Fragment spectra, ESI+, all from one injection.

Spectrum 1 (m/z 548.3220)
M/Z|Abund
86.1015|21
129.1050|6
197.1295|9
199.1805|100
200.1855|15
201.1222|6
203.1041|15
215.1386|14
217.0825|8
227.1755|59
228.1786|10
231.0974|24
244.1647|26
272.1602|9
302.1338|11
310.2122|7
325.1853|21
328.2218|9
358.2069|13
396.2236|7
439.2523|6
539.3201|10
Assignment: Tentative composition C27H50NO8S+. This spectrum alone may not be enough to confirm it. Some main peaks are unassigned, so the spectrum may be mixed. Observed at 202 s.

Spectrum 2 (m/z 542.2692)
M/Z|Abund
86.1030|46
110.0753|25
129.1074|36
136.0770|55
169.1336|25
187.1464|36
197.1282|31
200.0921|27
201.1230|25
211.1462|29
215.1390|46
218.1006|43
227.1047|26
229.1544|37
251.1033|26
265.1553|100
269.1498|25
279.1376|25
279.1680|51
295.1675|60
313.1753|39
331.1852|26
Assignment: Likely formula C25H39N3O10 ([M+H]+, ion C25H40N3O10+). A better scan would help confirm this. Estimated probability 0.85. Observed at 203 s.
Chance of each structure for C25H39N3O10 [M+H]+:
- 15% CC(C)CC(NC(=O)C(NCC(=O)C(O)C(O)C(O)CO)C(C)O)C(=O)NC(Cc1ccccc1)C(=O)O (in silico)
- 85% something else
Peak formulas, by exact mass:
- 313.1753: C15H25N2O5+
- 295.1675: C18H21N3O+•
- 279.1376: C19H19O2+
- 269.1498: C13H21N2O4+
- 265.1553: C14H21N2O3+
- 251.1033: C12H15N2O4+
- 229.1544: C11H21N2O3+
- 227.1047: C13H13N3O+•
- 215.1390: C10H19N2O3+
- 201.1230: C9H17N2O3+
- 200.0921: C9H14NO4+
- 197.1282: C10H17N2O2+
- 169.1336: C9H17N2O+

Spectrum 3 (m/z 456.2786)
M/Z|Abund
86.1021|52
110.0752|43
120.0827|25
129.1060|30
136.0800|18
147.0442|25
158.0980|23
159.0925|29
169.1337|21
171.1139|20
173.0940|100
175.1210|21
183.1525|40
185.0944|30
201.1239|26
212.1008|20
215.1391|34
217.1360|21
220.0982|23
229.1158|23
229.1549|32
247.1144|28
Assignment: Tentative composition C21H38N5O6+. A better scan would help confirm this. Observed at 203 s.

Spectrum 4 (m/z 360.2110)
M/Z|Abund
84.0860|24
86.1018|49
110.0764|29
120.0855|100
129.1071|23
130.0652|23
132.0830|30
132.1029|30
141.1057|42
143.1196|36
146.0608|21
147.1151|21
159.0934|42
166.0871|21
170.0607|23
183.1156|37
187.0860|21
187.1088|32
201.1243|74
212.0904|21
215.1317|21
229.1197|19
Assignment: Composition C16H30N3O6+; not identified further. A better scan would help confirm this. Observed at 203 s.

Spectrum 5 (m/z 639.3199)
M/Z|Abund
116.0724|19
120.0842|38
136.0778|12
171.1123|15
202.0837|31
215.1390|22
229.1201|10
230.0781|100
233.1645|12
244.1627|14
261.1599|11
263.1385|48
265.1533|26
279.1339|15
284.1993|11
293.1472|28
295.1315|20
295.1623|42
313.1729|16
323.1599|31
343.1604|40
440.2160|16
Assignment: Likely formula C30H46N4O11 ([M+H]+, ion C30H47N4O11+). A better scan would help confirm this. Estimated probability 0.77. Observed at 205 s.
Peak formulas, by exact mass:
- 440.2160: C21H32N2O8+•
- 323.1599: C16H23N2O5+
- 313.1729: C10H25N4O7+
- 295.1623: C10H23N4O6+
- 295.1315: C17H17N3O2+•
- 279.1339: C14H19N2O4+
- 263.1385: C14H19N2O3+
- 261.1599: C15H21N2O2+
- 233.1645: C14H21N2O+
- 230.0781: C8H12N3O5+
- 215.1390: C10H19N2O3+
- 171.1123: C8H15N2O2+

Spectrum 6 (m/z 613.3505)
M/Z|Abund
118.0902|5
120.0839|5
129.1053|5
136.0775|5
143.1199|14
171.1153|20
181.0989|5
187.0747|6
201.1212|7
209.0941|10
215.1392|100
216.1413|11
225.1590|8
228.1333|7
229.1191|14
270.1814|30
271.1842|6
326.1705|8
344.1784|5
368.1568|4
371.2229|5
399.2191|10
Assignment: Tentative composition C28H49N6O9+. Estimated probability 0.65. Observed at 205 s.
Peak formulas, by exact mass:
- 399.2191: C13H31N6O8+
- 371.2229: C23H31O4+
- 344.1784: C10H26N5O8+
- 270.1814: C13H24N3O3+
- 215.1392: C10H19N2O3+
- 209.0941: C13H11N3+•

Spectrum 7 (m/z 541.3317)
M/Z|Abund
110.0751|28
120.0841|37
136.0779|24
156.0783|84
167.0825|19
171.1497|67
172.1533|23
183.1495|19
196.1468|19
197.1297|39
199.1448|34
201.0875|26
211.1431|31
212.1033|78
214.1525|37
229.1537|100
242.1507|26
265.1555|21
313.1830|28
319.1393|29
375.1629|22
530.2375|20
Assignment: Tentative composition C25H45N6O7+. A better scan would help confirm this. Estimated probability 0.68. Observed at 205 s.
Peak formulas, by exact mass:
- 375.1629: C13H23N6O7+
- 319.1393: C12H21N3O7+•
- 313.1830: C9H25N6O6+
- 265.1555: C14H21N2O3+
- 242.1507: C11H20N3O3+
- 212.1033: C9H14N3O3+
- 211.1431: C9H17N5O+•
- 201.0875: C8H13N2O4+
- 199.1448: C10H19N2O2+
- 197.1297: C10H17N2O2+
- 183.1495: C10H19N2O+
- 171.1497: C9H19N2O+
- 167.0825: C8H11N2O2+

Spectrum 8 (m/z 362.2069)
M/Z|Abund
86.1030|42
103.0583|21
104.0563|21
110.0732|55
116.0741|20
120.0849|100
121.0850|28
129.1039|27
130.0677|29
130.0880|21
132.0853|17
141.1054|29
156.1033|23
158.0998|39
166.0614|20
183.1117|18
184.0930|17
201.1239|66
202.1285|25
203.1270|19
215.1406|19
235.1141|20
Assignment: Tentative composition C19H28N3O4+. A better scan would help confirm this. Some main peaks are unassigned, so the spectrum may be mixed. Observed at 206 s.

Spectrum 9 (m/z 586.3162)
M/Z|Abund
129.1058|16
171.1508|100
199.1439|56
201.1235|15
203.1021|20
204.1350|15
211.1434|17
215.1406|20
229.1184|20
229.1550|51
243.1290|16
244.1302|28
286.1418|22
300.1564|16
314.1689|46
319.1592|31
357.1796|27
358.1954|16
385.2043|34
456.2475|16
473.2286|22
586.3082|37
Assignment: No confident formula. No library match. Observed at 206 s.

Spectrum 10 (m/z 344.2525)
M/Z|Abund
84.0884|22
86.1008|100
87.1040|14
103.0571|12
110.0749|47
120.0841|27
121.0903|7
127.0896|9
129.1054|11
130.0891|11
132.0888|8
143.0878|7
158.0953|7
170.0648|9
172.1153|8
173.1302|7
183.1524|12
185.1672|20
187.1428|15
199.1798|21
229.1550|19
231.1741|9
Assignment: Tentative composition C17H34N3O4+. A better scan would help confirm this. Some main peaks are unassigned, so the spectrum may be mixed. Observed at 207 s.

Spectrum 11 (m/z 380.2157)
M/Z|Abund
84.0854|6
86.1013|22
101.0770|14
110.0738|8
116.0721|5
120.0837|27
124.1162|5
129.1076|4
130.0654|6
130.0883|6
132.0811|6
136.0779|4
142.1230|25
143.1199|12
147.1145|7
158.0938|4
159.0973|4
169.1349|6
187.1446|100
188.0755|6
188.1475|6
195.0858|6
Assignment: Likely formula C19H29N3O5 ([M+H]+, ion C19H30N3O5+). Estimated probability 0.87. Observed at 208 s.
Chance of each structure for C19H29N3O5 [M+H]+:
- 12% Thr-Leu-Phe, CC(C)CC(NC(=O)C(N)C(C)O)C(=O)NC(Cc1ccccc1)C(=O)O
- 11% Thr-Ile-Phe, CCC(C)C(NC(=O)C(N)C(C)O)C(=O)NC(Cc1ccccc1)C(=O)O
- 77% something else
Peak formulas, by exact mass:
- 187.1446: C9H19N2O2+
- 142.1230: C8H16NO+
- 132.0811: C9H10N+
- 130.0654: C9H8N+

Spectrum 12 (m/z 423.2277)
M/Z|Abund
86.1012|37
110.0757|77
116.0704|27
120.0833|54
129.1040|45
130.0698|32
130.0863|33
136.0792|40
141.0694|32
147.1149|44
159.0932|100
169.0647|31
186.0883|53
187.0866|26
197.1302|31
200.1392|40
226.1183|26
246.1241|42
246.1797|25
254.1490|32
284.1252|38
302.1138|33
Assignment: By mass alone: 141.0694 C11H9+, 130.0863 C6H12NO2+, 116.0704 C5H10NO2+. No confident formula. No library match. Observed at 208 s.

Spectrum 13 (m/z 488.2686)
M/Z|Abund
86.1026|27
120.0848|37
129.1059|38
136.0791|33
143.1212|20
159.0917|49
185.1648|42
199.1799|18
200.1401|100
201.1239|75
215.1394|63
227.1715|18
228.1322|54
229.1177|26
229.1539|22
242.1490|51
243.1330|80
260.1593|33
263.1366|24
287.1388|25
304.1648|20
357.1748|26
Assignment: By mass alone: 159.0917 C10H11N2+. Commonly read as 159.0917 (tryptophan immonium), though other structures fit. No confident formula. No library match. Observed at 209 s.

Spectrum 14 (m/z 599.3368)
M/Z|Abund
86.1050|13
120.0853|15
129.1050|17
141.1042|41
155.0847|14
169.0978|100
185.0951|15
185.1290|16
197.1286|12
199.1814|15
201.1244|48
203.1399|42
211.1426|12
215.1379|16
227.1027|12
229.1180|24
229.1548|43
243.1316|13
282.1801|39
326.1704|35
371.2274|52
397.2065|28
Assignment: Tentative composition C27H47N6O9+. Estimated probability 0.71. Observed at 212 s.
Peak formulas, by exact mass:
- 371.2274: C16H35O9+
- 229.1548: C11H21N2O3+
- 229.1180: C10H17N2O4+
- 227.1027: C10H15N2O4+
- 211.1426: C9H17N5O+•
- 203.1399: C9H19N2O3+
- 201.1244: C9H17N2O3+
- 199.1814: C11H23N2O+
- 197.1286: C10H17N2O2+
- 185.1290: C9H17N2O2+
- 185.0951: C11H11N3+•
- 169.0978: C8H13N2O2+

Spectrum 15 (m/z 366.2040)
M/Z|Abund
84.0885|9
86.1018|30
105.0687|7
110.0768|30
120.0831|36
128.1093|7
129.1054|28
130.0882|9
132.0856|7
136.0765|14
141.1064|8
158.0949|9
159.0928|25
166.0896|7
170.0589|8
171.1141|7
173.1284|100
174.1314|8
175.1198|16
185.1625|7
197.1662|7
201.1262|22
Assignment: By mass alone: 136.0765 C8H10NO+. No confident formula. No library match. Observed at 212 s.

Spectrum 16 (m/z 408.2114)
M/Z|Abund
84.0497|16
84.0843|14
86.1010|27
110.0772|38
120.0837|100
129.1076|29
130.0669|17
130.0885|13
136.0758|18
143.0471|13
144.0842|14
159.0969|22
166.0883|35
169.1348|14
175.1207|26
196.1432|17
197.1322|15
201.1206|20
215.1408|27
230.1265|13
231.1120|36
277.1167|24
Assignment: Likely formula C20H29N3O6 ([M+H]+, ion C20H30N3O6+). Some main peaks are unassigned, so the spectrum may be mixed. Observed at 212 s.

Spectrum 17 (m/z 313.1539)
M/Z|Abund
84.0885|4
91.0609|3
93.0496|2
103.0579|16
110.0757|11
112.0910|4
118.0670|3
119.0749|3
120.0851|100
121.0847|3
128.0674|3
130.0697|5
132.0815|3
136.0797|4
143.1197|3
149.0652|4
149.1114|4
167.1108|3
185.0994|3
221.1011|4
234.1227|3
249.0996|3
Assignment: Composition C18H21N2O3+; not identified further. Some main peaks are unassigned, so the spectrum may be mixed. Observed at 212 s.

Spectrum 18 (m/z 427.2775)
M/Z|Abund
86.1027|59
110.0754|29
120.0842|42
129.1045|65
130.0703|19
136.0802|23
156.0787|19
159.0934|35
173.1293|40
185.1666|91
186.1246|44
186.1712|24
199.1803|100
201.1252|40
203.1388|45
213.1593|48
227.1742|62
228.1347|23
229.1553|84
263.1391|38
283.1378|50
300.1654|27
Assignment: No confident formula. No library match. Observed at 213 s.

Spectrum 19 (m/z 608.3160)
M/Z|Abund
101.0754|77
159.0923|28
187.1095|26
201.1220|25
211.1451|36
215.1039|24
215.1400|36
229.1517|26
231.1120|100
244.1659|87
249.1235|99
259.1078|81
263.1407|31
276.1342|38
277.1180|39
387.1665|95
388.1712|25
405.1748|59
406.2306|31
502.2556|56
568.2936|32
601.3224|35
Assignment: By mass alone: 159.0923 C10H11N2+. Commonly read as 159.0923 (tryptophan immonium), though other structures fit. No confident formula. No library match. Observed at 213 s.

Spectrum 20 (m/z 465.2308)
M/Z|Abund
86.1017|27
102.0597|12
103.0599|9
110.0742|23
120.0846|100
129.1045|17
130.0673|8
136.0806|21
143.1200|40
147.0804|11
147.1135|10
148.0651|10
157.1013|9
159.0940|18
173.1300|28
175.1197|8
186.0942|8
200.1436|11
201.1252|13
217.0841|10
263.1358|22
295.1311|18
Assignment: Tentative composition C22H33N4O7+. A better scan would help confirm this. Some main peaks are unassigned, so the spectrum may be mixed. Observed at 213 s.

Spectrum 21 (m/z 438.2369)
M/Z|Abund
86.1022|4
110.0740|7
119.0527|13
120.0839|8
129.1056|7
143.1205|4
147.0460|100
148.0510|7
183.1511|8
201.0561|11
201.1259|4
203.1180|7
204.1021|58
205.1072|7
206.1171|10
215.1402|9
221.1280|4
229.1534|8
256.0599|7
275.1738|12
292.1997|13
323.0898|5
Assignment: Tentative composition C25H32N3O4+. A better scan would help confirm this. Some main peaks are unassigned, so the spectrum may be mixed. Observed at 215 s.

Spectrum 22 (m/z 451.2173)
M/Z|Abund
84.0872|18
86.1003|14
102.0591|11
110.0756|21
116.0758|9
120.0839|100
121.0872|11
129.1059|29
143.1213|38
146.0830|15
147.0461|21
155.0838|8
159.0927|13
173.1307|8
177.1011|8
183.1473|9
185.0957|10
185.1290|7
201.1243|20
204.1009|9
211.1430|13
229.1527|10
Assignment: Tentative composition C21H31N4O7+. A better scan would help confirm this. Some main peaks are unassigned, so the spectrum may be mixed. Observed at 215 s.

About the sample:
Organism or sample type: Mus musculus
Instrument: maXis 4G
Extract: methanol-water (7:3)
Material: ileum
Treatment: glycocholic acid gavage
Data set: Bile acids gavage experiment
Keywords: bile acids, mice
